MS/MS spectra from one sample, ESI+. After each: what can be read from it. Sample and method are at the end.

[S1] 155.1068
peaks = [(95.0856,1.000,"C7H11+"),(98.9842,0.796),(109.1012,0.486,"C8H13+"),(85.0285,0.291,"C4H5O2+"),(95.0492,0.277,"C6H7O+"),(155.1064,0.196,"C9H15O2+ (precursor)"),(93.0700,0.192,"C7H9+"),(99.0805,0.180,"C6H11O+"),(109.0648,0.165,"C7H9O+"),(137.0960,0.161,"C9H13O+"),(123.0440,0.143),(113.9637,0.136),(119.0855,0.135,"C9H11+"),(127.1117,0.124,"C8H15O+"),(81.0700,0.122,"C6H9+"),(99.0441,0.119,"C5H7O2+"),(91.0542,0.093,"C7H7+"),(97.0648,0.088,"C6H9O+")]
Result: Likely formula C9H14O2 ([M+H]+, ion C9H15O2+). Estimated probability 0.84. Retention 3.1 min.

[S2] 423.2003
peaks = [(167.0703,1.000,"C9H11O3+"),(193.0860,0.173,"C11H13O3+"),(163.0754,0.135,"C10H11O2+"),(161.0598,0.093,"C10H9O2+"),(107.0492,0.067,"C7H7O+"),(131.0492,0.062,"C9H7O+"),(181.0861,0.044,"C10H13O3+"),(133.0650,0.041,"C9H9O+"),(105.0701,0.035),(151.0755,0.034),(405.1844,0.029),(187.0752,0.029),(233.1175,0.027),(145.0648,0.026),(201.0907,0.025),(137.0599,0.025),(219.1009,0.024),(179.0703,0.023)]
Result: [M+H]+ of C22H30O8; best candidate, uncertain: 5,5'-Dimethoxysecoisolariciresinol, COc1cc(CC(CO)C(CO)Cc2cc(OC)c(O)c(OC)c2)cc(OC)c1O. Estimated probability 0.56. Retention 3.1 min.
Possible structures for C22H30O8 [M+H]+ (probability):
  0.56 5,5'-Dimethoxysecoisolariciresinol, COc1cc(CC(CO)C(CO)Cc2cc(OC)c(O)c(OC)c2)cc(OC)c1O
  0.04 COc1cc(CC(O)C(O)CC(O)CCc2cc(OC)c(O)c(OC)c2)ccc1O
  0.40 other

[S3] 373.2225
peaks = [(135.1169,1.000,"C10H15+"),(211.1691,0.887,"C13H23O2+"),(193.1591,0.759,"C13H21O+"),(109.1013,0.681,"C8H13+"),(175.1483,0.552,"C13H19+"),(119.0855,0.419,"C9H11+"),(107.0856,0.227,"C8H11+"),(133.1011,0.196,"C10H13+"),(137.0961,0.172,"C9H13O+"),(95.0854,0.158,"C7H11+"),(109.0643,0.155,"C7H9O+"),(83.0493,0.152,"C5H7O+"),(121.1011,0.118),(301.1611,0.098),(355.2288,0.096),(145.1015,0.096,"C11H13+"),(99.0438,0.095,"C5H7O2+"),(123.0801,0.093,"C8H11O+")]
Result: Likely formula C19H32O7 ([M+H]+, ion C19H33O7+). Estimated probability 0.95. Retention 3.1 min.
Possible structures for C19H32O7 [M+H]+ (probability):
  0.12 CC1=CC(=O)CC(C)(C)C1CCC(C)OC1OC(CO)C(O)C(O)C1O
  0.88 other

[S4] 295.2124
peaks = [(99.0805,1.000,"C6H11O+"),(181.0859,0.396),(81.0701,0.382,"C6H9+"),(85.0649,0.255,"C5H9O+"),(143.1068,0.168,"C8H15O2+"),(157.1224,0.149,"C9H17O2+"),(295.2124,0.119,"C14H31O6+ (precursor)"),(83.0857,0.105,"C6H11+"),(103.0754,0.101,"C5H11O2+"),(87.0441,0.079,"C4H7O2+"),(175.1331,0.070,"C9H19O3+"),(117.0912,0.061,"C6H13O2+"),(97.0648,0.058,"C6H9O+"),(219.1582,0.046,"C11H23O4+"),(129.0911,0.044,"C7H13O2+"),(101.0597,0.043,"C5H9O2+"),(93.0700,0.040),(125.0961,0.039)]
Result: Tentative composition C14H31O6+. A better scan would help confirm this. Estimated probability 0.55. Retention 3.1 min.

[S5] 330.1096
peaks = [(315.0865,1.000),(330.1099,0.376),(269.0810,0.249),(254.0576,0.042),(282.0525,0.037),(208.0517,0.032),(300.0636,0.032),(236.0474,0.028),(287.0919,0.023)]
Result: Reads as metal adduct ion. Estimated probability 0.59. Retention 3.1 min.

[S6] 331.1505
peaks = [(151.0753,1.000,"C9H11O2+"),(137.0598,0.766,"C8H9O2+"),(227.1069,0.470,"C15H15O2+"),(287.1273,0.453),(255.1013,0.442),(189.0909,0.412,"C12H13O2+"),(285.1120,0.390),(163.0754,0.279,"C10H11O2+"),(195.0809,0.264,"C14H11O+"),(273.1287,0.243),(253.1218,0.225,"C17H17O2+"),(253.0854,0.214),(119.0490,0.190,"C8H7O+"),(223.0752,0.176),(313.1432,0.166),(91.0542,0.149,"C7H7+"),(135.0804,0.143,"C9H11O+"),(109.0647,0.141,"C7H9O+")]
Result: Tentative composition C17H24NaO5+. Another ion of the same compound would help confirm this. Estimated probability 0.50. Retention 2.9 min.

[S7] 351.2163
peaks = [(351.2150,1.000,"C20H31O5+ (precursor)"),(293.1720,0.302),(333.2057,0.099,"C20H29O4+"),(99.0439,0.085,"C5H7O2+"),(113.0594,0.070,"C6H9O2+"),(125.0961,0.068),(149.0960,0.066,"C10H13O+"),(223.1319,0.066,"C13H19O3+"),(333.1671,0.062),(189.1272,0.054,"C13H17O+"),(123.0804,0.052,"C8H11O+"),(251.1250,0.052),(167.1065,0.049,"C10H15O2+"),(315.1953,0.046,"C20H27O3+"),(107.0855,0.042,"C8H11+"),(109.0649,0.042,"C7H9O+"),(145.1012,0.041,"C11H13+"),(93.0698,0.041,"C7H9+")]
Result: Ion formula C20H31O5+; adduct and structure open. A better scan would help confirm this. Estimated probability 0.98. Retention 3.2 min.

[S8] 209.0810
peaks = [(177.0546,1.000,"C10H9O3+"),(209.0808,0.696,"C11H13O4+ (precursor)"),(191.0702,0.573,"C11H11O3+"),(149.0598,0.549,"C9H9O2+"),(145.0284,0.450,"C9H5O2+"),(121.0648,0.336,"C8H9O+"),(103.0542,0.249,"C8H7+"),(131.0491,0.229,"C9H7O+"),(153.0546,0.172,"C8H9O3+"),(163.0753,0.145,"C10H11O2+"),(181.0858,0.136,"C10H13O3+"),(93.0699,0.130,"C7H9+"),(117.0335,0.116,"C8H5O+"),(91.0542,0.106,"C7H7+"),(107.0491,0.093,"C7H7O+"),(147.0440,0.089,"C9H7O2+"),(125.0597,0.086,"C7H9O2+"),(148.0518,0.085)]
Result: [M+H]+ of C11H12O4; best candidate, uncertain: Sinapaldehyde, COc1cc(C=CC=O)cc(OC)c1O. Estimated probability 0.64. Retention 3.1 min.
Possible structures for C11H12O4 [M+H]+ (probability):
  0.64 Sinapaldehyde, COc1cc(C=CC=O)cc(OC)c1O
  0.05 6,8-dimethoxy-2H-chromen-7-ol, COc1cc2c(c(OC)c1O)OCC=C2
  0.03 C=CCC1=CC(=O)C(OC)=C(OC)C1=O (in silico)
  0.28 other

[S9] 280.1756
peaks = [(180.1015,1.000,"C10H14NO2+"),(262.1481,0.391),(161.0833,0.333,"C10H11NO+•"),(179.0939,0.293,"C10H13NO2+•"),(108.0809,0.284),(227.1285,0.274,"C12H19O4+"),(124.0762,0.170),(189.1127,0.169,"C9H17O4+"),(245.1393,0.166,"C12H21O5+"),(151.0983,0.159,"C9H13NO+•"),(123.0805,0.154,"C8H11O+"),(125.0961,0.150),(262.1797,0.144),(83.0857,0.141,"C6H11+"),(97.1010,0.136,"C7H13+"),(150.0910,0.135,"C9H12NO+"),(113.0595,0.135,"C6H9O2+"),(136.0753,0.133)]
Result: Tentative composition C12H26NO6+. Estimated probability 0.84. Retention 3.0 min.

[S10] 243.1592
peaks = [(207.1015,1.000),(179.1065,0.885,"C11H15O2+"),(133.1010,0.541,"C10H13+"),(225.1117,0.471),(161.0960,0.262,"C11H13O+"),(99.0804,0.183,"C6H11O+"),(95.0856,0.175,"C7H11+"),(97.0648,0.163,"C6H9O+"),(119.0854,0.157,"C9H11+"),(189.0910,0.153),(197.1168,0.145,"C11H17O3+"),(93.0698,0.118,"C7H9+"),(91.0541,0.098,"C7H7+"),(183.1376,0.096,"C11H19O2+"),(143.0856,0.075,"C11H11+"),(165.1269,0.074,"C11H17O+"),(135.0802,0.072),(105.0697,0.065,"C8H9+")]
Result: Likely formula C13H22O4 ([M+H]+, ion C13H23O4+). Estimated probability 0.81. Retention 3.2 min.

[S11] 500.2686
peaks = [(270.1423,1.000,"C10H21N3NaO4+"),(500.2682,0.433,"C20H39N5NaO8+ (precursor)"),(457.2633,0.360,"C19H38N4NaO7+"),(253.1161,0.151,"C10H18N2NaO4+"),(227.1360,0.057),(99.0441,0.030)]
Result: Tentative composition C20H39N5NaO8+. Estimated probability 0.66. Retention 3.2 min.

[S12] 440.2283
peaks = [(167.0703,1.000,"C9H11O3+"),(193.0859,0.241,"C11H13O3+"),(163.0753,0.178,"C10H11O2+"),(355.1541,0.087,"C21H23O5+"),(161.0598,0.071,"C10H9O2+"),(405.1911,0.061,"C22H29O7+"),(131.0492,0.056,"C9H7O+"),(181.0858,0.056,"C10H13O3+"),(107.0491,0.051,"C7H7O+"),(387.1801,0.043,"C22H27O6+"),(233.1177,0.041,"C14H17O3+"),(151.0751,0.038),(133.0647,0.035),(187.0751,0.032),(323.1275,0.032),(177.0911,0.031),(440.2307,0.031,"C22H34NO8+ (precursor)"),(237.1124,0.030)]
Result: [M+NH4]+ of C22H30O8; best candidate, uncertain: 5,5'-Dimethoxysecoisolariciresinol, COc1cc(CC(CO)C(CO)Cc2cc(OC)c(O)c(OC)c2)cc(OC)c1O. Estimated probability 0.54. Retention 3.1 min.
Possible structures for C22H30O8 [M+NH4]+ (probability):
  0.54 5,5'-Dimethoxysecoisolariciresinol, COc1cc(CC(CO)C(CO)Cc2cc(OC)c(O)c(OC)c2)cc(OC)c1O
  0.46 other

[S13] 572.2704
peaks = [(167.0703,1.000,"C9H11O3+"),(193.0860,0.261,"C11H13O3+"),(163.0754,0.205,"C10H11O2+"),(405.1909,0.181,"C22H29O7+"),(355.1542,0.114),(181.0859,0.102,"C10H13O3+"),(387.1805,0.086),(161.0598,0.070,"C10H9O2+"),(233.1174,0.051,"C14H17O3+"),(131.0491,0.049,"C9H7O+"),(179.0702,0.042,"C10H11O3+"),(323.1283,0.040),(151.0753,0.039),(237.1122,0.038),(177.0911,0.036),(187.0752,0.035),(107.0492,0.032),(201.0910,0.029)]
Result: [M+NH4]+ of C27H38O12; a weak lead is Ssioriside, COc1cc(CC(CO)C(COC2OCC(O)C(O)C2O)Cc2cc(OC)c(O)c(OC)c2)cc(OC)c1O or something close to it. Estimated probability 0.69. Retention 3.0 min.
Possible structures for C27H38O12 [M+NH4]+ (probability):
  0.69 Ssioriside, COc1cc(CC(CO)C(COC2OCC(O)C(O)C2O)Cc2cc(OC)c(O)c(OC)c2)cc(OC)c1O
  0.31 other

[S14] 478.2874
peaks = [(143.1179,1.000,"C7H15N2O+"),(186.1236,0.927,"C8H16N3O2+"),(231.1339,0.557,"C10H19N2O4+"),(311.2077,0.384),(248.1605,0.231,"C10H22N3O4+"),(126.0913,0.224,"C7H12NO+"),(213.1233,0.224,"C10H17N2O3+"),(205.1546,0.213,"C9H21N2O3+"),(373.2444,0.154,"C17H33N4O5+"),(187.1441,0.119,"C9H19N2O2+"),(329.2549,0.071,"C16H33N4O3+"),(98.0964,0.060,"C6H12N+"),(100.1121,0.055,"C6H14N+"),(435.2813,0.053,"C19H39N4O7+"),(117.1385,0.042,"C6H17N2+"),(83.0856,0.041,"C6H11+"),(169.0971,0.037),(160.1445,0.029)]
Result: Tentative composition C20H40N5O8+. Estimated probability 0.73. Retention 3.2 min.

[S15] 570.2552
peaks = [(177.0911,1.000,"C11H13O2+"),(193.0860,0.505,"C11H13O3+"),(361.1649,0.136,"C20H25O6+"),(167.0703,0.119,"C9H11O3+"),(181.0862,0.106,"C10H13O3+"),(161.0597,0.099,"C10H9O2+"),(189.0909,0.099,"C12H13O2+"),(221.1173,0.092,"C13H17O3+"),(195.1018,0.047,"C11H15O3+"),(317.1375,0.044,"C18H21O5+"),(133.0646,0.043,"C9H9O+"),(285.1125,0.040,"C17H17O4+"),(151.0757,0.039),(343.1538,0.034),(175.0750,0.028),(163.0755,0.025),(105.0699,0.021)]
Result: [M+NH4]+ of C27H36O12; a weak lead is COc1cc(C2Oc3c(OC)cc(CCCO)cc3C2COC2OC(CO)C(O)C(O)C2O)cc(OC)c1O or something close to it. Estimated probability 0.52. Retention 3.1 min.
Possible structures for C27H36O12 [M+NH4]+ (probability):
  0.25 COc1cc(C2Oc3c(OC)cc(CCCO)cc3C2COC2OC(CO)C(O)C(O)C2O)cc(OC)c1O
  0.75 other

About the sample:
Species named by the depositors: Homo sapiens
MS platform: Q Exactive
Extract: ethanol
Setting: house
Material: surface swab
Dataset: Homechem LCMS data
